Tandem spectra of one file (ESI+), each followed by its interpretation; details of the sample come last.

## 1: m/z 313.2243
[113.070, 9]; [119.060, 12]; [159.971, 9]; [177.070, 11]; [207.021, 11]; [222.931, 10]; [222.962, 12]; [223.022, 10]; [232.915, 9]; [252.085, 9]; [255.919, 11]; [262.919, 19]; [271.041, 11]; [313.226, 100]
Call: No formula scored well. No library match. It comes off at 344 s.

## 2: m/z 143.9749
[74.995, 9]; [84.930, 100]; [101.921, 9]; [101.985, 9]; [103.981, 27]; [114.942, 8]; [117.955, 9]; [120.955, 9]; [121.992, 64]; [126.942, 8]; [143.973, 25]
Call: Likely inorganic or metal-containing ion. It comes off at 299 s.

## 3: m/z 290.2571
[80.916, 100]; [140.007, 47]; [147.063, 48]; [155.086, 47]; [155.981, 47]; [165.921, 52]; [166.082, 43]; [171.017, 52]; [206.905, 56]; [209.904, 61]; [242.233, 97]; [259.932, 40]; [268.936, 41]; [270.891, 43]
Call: No formula scored well. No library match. It comes off at 281 s.

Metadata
Instrument: maXis
Run type: blank
Data set: 20200205 FecalKit LCMS Evaluation
